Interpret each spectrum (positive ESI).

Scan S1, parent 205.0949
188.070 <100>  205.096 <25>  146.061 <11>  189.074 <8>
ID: Likely Tryptophan, NC(Cc1c[nH]c2ccccc12)C(=O)O (C11H12N2O2, [M+H]+). Class: Indoles and derivatives. Retention 101 s.
Peaks: 146.061 = C9H8NO+ (loss of C2H5NO); 188.070 = C11H10NO2+ (loss of NH3); 205.096 = precursor
Chance of each structure for C11H12N2O2 [M+H]+: Tryptophan, NC(Cc1c[nH]c2ccccc12)C(=O)O, p=0.78; none of these, p=0.22

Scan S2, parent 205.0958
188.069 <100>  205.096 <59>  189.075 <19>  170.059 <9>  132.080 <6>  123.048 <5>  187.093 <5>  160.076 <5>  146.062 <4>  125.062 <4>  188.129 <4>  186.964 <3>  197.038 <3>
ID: Likely Tryptophan, NC(Cc1c[nH]c2ccccc12)C(=O)O (C11H12N2O2, [M+H]+). This scan alone may not settle the call. Retention 80 s.
Peaks: 125.062 = C7H9O2+ (loss of C4H4N2); 132.080 = C9H10N+ (piece *Cc1c[nH]c2ccccc12); 146.062 = C9H8NO+ (loss of C2H5NO); 160.076 = C10H10NO+ (loss of CH3NO); 188.069 = C11H10NO2+ (loss of NH3); 205.096 = precursor
Chance of each structure for C11H12N2O2 [M+H]+: Tryptophan, NC(Cc1c[nH]c2ccccc12)C(=O)O, p=0.71; none of these, p=0.29

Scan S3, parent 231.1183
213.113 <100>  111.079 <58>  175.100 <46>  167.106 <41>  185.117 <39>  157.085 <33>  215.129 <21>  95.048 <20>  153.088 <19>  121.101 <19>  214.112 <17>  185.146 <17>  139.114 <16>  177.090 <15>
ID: Losses from the precursor: 3 H2O to 177.090. By mass alone: 139.114 C9H15O+. Retention 167 s.

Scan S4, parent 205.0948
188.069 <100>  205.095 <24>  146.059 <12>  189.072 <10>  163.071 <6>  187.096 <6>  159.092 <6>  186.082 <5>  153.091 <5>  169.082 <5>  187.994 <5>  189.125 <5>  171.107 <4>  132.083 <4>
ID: Ion C11H13N2O2+, likely [M+H]+ of C11H12N2O2; structure open. This scan alone may not settle the call. Retention 74 s.
Peaks: 146.059 = C9H8NO+ (loss of C2H5NO); 159.092 = C10H11N2+ (loss of CH2O2); 188.069 = C11H10NO2+ (loss of NH3)
Chance of each structure for C11H12N2O2 [M+H]+: 2-(1H-indol-3-ylmethylamino)acetic acid, O=C(O)CNCc1c[nH]c2ccccc12, p=0.11; Tryptophan, NC(Cc1c[nH]c2ccccc12)C(=O)O, p=0.04; none of these, p=0.85

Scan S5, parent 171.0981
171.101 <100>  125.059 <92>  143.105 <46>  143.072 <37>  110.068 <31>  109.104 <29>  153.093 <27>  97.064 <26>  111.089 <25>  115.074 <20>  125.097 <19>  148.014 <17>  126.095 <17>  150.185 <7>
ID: Losses from the precursor: CO to 143.105, C2H6O to 125.059. Retention 213 s.

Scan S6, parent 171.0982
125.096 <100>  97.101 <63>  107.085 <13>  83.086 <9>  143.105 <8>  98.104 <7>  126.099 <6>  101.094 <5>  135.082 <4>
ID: Losses from the precursor: CH2O2 + H2O to 107.085. Retention 196 s.

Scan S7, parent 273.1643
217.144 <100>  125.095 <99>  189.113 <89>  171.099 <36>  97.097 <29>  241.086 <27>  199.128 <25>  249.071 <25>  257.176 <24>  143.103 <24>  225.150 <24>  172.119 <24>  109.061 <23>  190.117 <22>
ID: Unknown. Retention 242 s.

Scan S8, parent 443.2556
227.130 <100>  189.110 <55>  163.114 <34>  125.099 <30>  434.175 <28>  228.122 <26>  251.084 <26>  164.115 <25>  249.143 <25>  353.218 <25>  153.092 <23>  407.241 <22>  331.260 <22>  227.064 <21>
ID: Losses from the precursor: 2 H2O to 407.241. Retention 318 s.

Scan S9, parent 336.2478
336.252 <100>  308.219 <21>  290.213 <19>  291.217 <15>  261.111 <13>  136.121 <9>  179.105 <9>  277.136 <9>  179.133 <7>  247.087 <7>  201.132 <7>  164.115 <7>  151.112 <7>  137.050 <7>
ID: Losses from the precursor: C2H4 to 308.219. Retention 275 s.

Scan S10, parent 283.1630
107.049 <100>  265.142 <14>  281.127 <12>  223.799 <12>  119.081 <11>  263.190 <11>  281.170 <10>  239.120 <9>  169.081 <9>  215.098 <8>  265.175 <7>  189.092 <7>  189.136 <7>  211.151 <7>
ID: Candidate ion formulas, none certain: C14H23N2O4+, score 0.08. Retention 268 s.

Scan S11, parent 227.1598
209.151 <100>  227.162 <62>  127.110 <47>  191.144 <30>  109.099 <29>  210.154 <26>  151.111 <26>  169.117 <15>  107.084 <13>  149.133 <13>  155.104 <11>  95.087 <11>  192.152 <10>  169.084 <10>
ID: Losses from the precursor: H2O to 209.151. By mass alone: 149.133 C11H17+, 95.087 C7H11+. Retention 186 s.

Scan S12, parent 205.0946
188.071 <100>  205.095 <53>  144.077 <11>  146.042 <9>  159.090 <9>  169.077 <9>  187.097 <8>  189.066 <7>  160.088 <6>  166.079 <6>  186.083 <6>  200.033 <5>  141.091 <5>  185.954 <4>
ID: Candidate ion formulas, none certain: C11H13N2O2+, score 0.87. The first would be C11H12N2O2 as [M+H]+. If C11H13N2O2+: fragments: 189.066 C10H9N2O2+, 188.071 C11H10NO2+, 169.077 C11H9N2+. Losses from the precursor: NH3 to 188.071. Retention 54 s.

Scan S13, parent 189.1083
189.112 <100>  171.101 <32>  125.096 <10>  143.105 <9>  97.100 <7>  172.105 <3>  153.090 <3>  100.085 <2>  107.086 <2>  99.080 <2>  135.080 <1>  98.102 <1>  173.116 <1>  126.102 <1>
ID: Losses from the precursor: CH2O2 to 143.105. Retention 197 s.

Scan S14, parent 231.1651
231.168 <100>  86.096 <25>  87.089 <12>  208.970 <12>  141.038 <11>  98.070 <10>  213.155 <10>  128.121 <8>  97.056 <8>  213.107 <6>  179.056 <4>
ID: Losses from the precursor: H2O to 213.155. By mass alone: 86.096 C5H12N+. Commonly read as 86.096 (leucine or isoleucine immonium), though other structures fit. Retention 86 s.

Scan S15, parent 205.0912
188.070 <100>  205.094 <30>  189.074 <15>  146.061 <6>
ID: Candidate ion formulas, none certain: C9H12F3N2+, score 0.10. Retention 97 s.

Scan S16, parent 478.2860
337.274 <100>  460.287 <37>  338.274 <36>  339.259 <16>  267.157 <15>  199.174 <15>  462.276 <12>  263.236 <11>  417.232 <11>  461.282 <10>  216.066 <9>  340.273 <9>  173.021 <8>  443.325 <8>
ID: Best ion formula, uncertain: C23H45NO7P+. Retention 340 s.
Peaks: 173.021 = C3H10O6P+; 216.066 = C12H10NO3+; 263.236 = C18H31O+; 337.274 = C21H37O3+; 460.287 = C23H43NO6P+ (loss of H2O)

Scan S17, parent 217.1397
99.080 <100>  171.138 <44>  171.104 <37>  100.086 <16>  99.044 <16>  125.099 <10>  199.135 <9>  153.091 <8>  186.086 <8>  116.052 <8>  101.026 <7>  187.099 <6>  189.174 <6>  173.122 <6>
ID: Ion C11H21O4+, likely [M+H]+ of C11H20O4; structure open. This scan alone may not settle the call. Retention 254 s.
Peaks: 99.044 = C5H7O2+; 99.080 = C6H11O+; 153.091 = C9H13O2+ (loss of C2H8O2); 171.104 = C9H15O3+ (loss of C2H6O); 171.138 = C10H19O2+ (loss of CH2O2); 199.135 = C11H19O3+ (loss of H2O)
Chance of each structure for C11H20O4 [M+H]+: azelaic acid monoethyl ester, CCOC(=O)CCCCCCCC(=O)O, p=0.17; none of these, p=0.83

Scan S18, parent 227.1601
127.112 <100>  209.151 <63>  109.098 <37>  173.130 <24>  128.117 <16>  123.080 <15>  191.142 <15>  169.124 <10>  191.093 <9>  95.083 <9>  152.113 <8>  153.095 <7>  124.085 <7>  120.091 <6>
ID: Ion C13H23O3+, likely [M+H]+ of C13H22O3; structure open. Retention 187 s.

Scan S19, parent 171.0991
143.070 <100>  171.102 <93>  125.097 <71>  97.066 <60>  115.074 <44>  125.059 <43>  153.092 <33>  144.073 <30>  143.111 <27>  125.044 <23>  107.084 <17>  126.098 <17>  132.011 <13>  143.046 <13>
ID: Best ion formula, uncertain: C9H15O3+. Retention 214 s.
Peaks: 97.066 = C6H9O+ (loss of C3H6O2); 115.074 = C6H11O2+ (loss of C3H4O); 125.059 = C7H9O2+ (loss of C2H6O); 125.097 = C8H13O+ (loss of CH2O2); 143.070 = C7H11O3+ (loss of C2H4); 153.092 = C9H13O2+ (loss of H2O); 171.102 = precursor

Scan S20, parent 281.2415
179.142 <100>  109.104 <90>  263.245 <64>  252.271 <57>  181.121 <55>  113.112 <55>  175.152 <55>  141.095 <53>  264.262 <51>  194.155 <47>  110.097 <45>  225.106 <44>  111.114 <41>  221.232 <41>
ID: No confident match or formula. Retention 332 s.

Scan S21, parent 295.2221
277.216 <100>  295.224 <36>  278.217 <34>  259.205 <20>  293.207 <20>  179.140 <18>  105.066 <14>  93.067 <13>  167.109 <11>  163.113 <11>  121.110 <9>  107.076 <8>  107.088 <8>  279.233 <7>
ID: Best ion formula, uncertain: C18H31O3+. Retention 368 s.
Peaks: 163.113 = C11H15O+; 167.109 = C10H15O2+; 259.205 = C18H27O+ (loss of 2 H2O); 277.216 = C18H29O2+ (loss of H2O); 295.224 = precursor

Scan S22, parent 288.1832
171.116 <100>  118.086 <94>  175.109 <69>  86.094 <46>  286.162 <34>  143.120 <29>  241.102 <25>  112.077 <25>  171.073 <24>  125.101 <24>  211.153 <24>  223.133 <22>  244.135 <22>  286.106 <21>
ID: By mass alone: 143.120 C7H15N2O+, 118.086 C5H12NO2+, 112.077 C6H10NO+. Retention 139 s.

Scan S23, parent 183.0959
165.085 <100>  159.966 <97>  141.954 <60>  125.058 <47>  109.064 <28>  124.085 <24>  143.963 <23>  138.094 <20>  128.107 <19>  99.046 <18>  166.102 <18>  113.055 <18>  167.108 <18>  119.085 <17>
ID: Best ion formula, uncertain: C8H16NaO3+. This scan alone may not settle the call. Retention 117 s.

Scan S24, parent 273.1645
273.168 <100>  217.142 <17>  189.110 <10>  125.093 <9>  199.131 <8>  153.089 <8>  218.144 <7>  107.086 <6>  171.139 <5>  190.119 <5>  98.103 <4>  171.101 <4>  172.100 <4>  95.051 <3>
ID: By mass alone: 107.086 C8H11+, 95.051 C6H7O+. Retention 247 s.

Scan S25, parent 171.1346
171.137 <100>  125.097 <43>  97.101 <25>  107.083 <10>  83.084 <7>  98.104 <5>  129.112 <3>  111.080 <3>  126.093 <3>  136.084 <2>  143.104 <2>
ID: By mass alone: 97.101 C7H13+. Retention 263 s.

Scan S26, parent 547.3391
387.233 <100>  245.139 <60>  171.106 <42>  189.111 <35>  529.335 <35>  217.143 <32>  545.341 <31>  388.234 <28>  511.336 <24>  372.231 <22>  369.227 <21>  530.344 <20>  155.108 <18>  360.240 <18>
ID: Candidate ion formulas, none certain: C27H51N2O7S+, score 0.14. Losses from the precursor: H2O to 529.335. By mass alone: 155.108 C9H15O2+. Retention 309 s.

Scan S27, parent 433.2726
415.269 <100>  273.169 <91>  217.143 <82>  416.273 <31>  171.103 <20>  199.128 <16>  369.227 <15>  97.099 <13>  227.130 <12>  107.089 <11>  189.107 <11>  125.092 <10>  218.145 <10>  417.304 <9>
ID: Best ion formula, uncertain: C25H33N6O+. This scan alone may not settle the call. Retention 311 s.

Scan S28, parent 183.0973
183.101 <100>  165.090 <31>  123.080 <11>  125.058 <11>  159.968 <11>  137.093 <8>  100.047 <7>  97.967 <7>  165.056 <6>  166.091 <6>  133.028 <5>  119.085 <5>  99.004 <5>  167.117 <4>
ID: Best ion formula, uncertain: C6H11N6O+. This scan alone may not settle the call. Retention 129 s.

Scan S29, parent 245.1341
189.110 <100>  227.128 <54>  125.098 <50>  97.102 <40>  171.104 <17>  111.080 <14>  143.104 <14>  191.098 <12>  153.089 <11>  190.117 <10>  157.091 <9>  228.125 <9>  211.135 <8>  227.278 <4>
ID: By mass alone: 125.098 C8H13O+, 97.102 C7H13+. Retention 186 s.

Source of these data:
Sample origin: Mus musculus
Instrument: maXis
Preparation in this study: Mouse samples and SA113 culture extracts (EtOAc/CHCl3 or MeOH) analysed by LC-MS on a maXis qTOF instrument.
Group: G2
Dataset: Staphylococcus aureus SA113 - Mice atopic dermatitis experiments
MassIVE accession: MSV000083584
